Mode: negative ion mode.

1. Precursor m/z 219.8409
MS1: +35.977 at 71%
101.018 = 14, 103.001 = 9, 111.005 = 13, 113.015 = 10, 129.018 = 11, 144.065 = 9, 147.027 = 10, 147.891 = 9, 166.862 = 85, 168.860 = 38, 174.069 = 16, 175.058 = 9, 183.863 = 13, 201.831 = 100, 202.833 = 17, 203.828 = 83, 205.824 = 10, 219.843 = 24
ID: Likely inorganic or metal-containing ion. Eluted at 744 s. Energy setting: 15.

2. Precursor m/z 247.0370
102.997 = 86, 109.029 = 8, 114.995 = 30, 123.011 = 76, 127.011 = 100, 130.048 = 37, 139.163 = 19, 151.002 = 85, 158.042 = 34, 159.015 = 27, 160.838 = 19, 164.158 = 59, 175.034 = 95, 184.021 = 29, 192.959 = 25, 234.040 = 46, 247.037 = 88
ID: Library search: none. Formula: undetermined. Losses from the precursor: C5H8O4 to 114.995. By mass alone: 109.029 C6H5O2-. Eluted at 734 s. Energy setting: 17.3.

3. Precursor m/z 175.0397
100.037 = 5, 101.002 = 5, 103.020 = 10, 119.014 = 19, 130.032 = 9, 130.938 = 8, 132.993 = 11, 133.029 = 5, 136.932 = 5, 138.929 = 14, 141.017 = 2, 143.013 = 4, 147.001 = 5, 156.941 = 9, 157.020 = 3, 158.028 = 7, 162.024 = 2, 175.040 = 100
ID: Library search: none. Formula: undetermined. Losses from the precursor: CH4O to 143.013, C2H2O to 133.029, C3H6 to 132.993. Eluted at 733 s. Energy setting: 12.

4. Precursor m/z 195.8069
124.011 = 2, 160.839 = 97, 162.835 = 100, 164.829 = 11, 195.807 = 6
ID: Likely inorganic or metal-containing ion. Eluted at 723 s. Energy setting: 13.2.

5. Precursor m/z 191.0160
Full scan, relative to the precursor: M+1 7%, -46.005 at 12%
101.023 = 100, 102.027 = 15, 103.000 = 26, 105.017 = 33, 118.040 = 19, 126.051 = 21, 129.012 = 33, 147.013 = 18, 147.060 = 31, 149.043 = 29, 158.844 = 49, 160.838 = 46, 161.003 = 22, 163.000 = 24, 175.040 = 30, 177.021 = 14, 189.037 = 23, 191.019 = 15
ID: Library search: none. Formula: undetermined. Losses from the precursor: C3H2O3 to 105.017. By mass alone: 118.040 C6H4N3-. Eluted at 711 s. Energy setting: 13.

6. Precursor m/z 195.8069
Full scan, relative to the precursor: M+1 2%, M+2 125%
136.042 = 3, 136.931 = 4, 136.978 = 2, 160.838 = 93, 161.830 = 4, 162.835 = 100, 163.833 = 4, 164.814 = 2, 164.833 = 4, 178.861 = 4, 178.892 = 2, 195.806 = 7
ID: Likely inorganic or metal-containing ion. Eluted at 704 s. Energy setting: 13.2.

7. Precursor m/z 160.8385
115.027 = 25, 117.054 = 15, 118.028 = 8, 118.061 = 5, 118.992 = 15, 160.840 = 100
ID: Likely inorganic or metal-containing ion. This scan alone may not settle the call. Eluted at 741 s. Energy setting: 10.4.

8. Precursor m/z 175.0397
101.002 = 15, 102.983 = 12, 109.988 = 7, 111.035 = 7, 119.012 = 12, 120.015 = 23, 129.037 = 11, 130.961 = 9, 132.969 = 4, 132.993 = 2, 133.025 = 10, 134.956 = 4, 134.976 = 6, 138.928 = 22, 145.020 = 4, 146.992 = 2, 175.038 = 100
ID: Best ion formula, uncertain: C10H7O3-. This scan alone may not settle the call. Eluted at 743 s. Energy setting: 12.

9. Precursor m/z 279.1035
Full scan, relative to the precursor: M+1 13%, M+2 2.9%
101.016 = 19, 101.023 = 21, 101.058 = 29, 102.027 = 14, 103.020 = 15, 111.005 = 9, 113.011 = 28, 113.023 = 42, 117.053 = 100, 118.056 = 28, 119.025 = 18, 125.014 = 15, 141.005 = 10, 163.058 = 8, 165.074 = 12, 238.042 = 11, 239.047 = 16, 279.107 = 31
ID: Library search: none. Formula: undetermined. By mass alone: 113.023 C5H5O3-, 101.023 C4H5O3-. Commonly read as 113.023 (hexuronic acid or hexose fragment), though other structures fit. Eluted at 718 s. Energy setting: 20.

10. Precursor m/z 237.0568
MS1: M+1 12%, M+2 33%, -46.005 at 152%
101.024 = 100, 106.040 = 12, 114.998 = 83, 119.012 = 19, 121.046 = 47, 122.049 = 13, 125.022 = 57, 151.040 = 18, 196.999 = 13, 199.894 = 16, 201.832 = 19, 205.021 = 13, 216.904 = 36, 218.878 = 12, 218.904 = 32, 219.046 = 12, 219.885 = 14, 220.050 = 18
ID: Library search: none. Formula: undetermined. Losses from the precursor: H2O to 219.046. By mass alone: 101.024 C4H5O3-. Eluted at 728 s. Energy setting: 16.5.

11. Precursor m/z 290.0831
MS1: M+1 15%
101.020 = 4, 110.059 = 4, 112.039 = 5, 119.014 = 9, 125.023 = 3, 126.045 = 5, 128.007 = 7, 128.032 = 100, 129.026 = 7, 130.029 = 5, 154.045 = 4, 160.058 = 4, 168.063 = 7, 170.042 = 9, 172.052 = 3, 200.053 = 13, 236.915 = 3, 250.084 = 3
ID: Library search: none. Formula: undetermined. Losses from the precursor: C6H10O5 to 128.032. By mass alone: 112.039 C5H6NO2-. Eluted at 738 s. Energy setting: 21.

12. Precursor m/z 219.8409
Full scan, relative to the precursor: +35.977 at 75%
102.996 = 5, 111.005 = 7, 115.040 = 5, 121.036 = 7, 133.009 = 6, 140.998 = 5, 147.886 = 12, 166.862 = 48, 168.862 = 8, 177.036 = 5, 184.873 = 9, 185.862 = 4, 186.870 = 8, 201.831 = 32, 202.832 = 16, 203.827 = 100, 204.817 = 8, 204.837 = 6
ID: Likely inorganic or metal-containing ion. Eluted at 734 s. Energy setting: 15.

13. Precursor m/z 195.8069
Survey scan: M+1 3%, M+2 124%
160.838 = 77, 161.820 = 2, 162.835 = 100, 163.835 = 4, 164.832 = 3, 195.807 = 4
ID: Likely inorganic or metal-containing ion. Eluted at 742 s. Energy setting: 13.2.

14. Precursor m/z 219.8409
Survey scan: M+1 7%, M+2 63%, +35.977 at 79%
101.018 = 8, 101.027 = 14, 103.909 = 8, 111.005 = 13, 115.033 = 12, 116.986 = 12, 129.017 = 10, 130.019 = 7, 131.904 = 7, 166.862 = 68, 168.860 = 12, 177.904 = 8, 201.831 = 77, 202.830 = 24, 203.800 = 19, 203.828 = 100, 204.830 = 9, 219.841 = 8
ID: Likely inorganic or metal-containing ion. Eluted at 725 s. Energy setting: 15.

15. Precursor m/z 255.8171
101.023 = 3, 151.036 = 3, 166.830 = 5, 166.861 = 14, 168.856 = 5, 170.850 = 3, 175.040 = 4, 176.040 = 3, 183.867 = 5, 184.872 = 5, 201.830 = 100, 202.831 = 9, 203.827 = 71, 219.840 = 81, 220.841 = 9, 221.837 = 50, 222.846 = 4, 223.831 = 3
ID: Likely inorganic or metal-containing ion. Eluted at 738 s. Energy setting: 18.

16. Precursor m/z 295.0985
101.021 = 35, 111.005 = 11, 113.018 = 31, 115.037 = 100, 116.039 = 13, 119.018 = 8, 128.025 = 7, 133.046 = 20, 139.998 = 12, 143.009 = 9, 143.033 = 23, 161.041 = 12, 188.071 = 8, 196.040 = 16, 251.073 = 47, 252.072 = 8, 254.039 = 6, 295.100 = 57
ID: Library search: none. Formula: undetermined. Losses from the precursor: C6H10O5 to 133.046, C6H12O6 to 115.037. Eluted at 732 s. Energy setting: 21.

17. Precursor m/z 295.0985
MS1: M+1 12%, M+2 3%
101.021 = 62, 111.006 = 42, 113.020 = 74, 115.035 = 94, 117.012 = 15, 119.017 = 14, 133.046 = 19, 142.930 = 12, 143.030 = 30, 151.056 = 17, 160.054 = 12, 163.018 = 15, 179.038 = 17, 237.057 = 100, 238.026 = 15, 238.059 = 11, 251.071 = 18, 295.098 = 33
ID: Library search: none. Formula: undetermined. Losses from the precursor: C6H10O5 to 133.046, C6H12O6 to 115.035. Eluted at 742 s. Energy setting: 21.

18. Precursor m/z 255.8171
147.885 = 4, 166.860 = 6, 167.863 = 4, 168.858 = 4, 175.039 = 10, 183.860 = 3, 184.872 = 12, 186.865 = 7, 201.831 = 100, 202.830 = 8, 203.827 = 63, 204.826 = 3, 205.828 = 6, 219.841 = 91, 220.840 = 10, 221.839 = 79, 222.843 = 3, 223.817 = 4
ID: Likely inorganic or metal-containing ion. Eluted at 749 s. Energy setting: 18.

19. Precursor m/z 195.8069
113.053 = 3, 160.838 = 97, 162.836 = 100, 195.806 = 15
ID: Likely inorganic or metal-containing ion. Eluted at 732 s. Energy setting: 13.2.

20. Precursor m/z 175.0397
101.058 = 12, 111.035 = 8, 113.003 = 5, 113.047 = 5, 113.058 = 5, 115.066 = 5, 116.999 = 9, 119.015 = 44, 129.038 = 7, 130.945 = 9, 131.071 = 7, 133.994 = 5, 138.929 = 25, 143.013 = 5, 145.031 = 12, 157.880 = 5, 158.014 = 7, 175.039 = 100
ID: Composition C10H7O3-; not identified further. This scan alone may not settle the call. Eluted at 705 s. Energy setting: 12.

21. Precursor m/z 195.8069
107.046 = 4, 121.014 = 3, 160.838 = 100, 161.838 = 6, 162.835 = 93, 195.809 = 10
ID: Likely inorganic or metal-containing ion. Eluted at 714 s. Energy setting: 13.2.

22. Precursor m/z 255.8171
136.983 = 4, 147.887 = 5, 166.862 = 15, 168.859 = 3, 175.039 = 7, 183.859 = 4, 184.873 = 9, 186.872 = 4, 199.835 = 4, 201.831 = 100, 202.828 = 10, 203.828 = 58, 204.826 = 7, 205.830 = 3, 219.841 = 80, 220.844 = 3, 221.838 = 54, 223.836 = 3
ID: Likely inorganic or metal-containing ion. Eluted at 729 s. Energy setting: 18.

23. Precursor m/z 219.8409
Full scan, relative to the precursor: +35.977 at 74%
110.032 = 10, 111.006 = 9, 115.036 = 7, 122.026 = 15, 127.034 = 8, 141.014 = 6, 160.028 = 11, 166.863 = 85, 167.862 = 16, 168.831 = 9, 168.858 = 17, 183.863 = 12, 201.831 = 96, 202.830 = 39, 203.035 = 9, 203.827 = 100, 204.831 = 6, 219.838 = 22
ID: Likely inorganic or metal-containing ion. Eluted at 711 s. Energy setting: 15.

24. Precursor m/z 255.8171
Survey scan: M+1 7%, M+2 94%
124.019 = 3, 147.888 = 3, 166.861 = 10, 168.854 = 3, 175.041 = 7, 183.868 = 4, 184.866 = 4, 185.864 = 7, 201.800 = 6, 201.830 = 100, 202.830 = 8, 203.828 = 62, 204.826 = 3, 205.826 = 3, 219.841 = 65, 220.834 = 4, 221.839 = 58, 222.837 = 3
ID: Likely inorganic or metal-containing ion. Eluted at 710 s. Energy setting: 18.

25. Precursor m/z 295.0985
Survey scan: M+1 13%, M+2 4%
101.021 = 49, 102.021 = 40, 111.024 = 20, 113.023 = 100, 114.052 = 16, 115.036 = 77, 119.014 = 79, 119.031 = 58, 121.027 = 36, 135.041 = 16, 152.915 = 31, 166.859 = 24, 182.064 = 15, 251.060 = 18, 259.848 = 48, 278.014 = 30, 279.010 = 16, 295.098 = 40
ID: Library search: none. Formula: undetermined. Losses from the precursor: C6H12O6 to 115.036. By mass alone: 113.023 C5H5O3-. Commonly read as 113.023 (hexuronic acid or hexose fragment), though other structures fit. Eluted at 705 s. Energy setting: 21.

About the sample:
Organism or sample type: Homo sapiens
Instrument: Agilent 6550 QTOF
Method: HILIC negative mode
Material: follicular fluid
Clinical group: unexplained infertility
Sample: fertility status: UI; sample source: Follicular fluid
Study: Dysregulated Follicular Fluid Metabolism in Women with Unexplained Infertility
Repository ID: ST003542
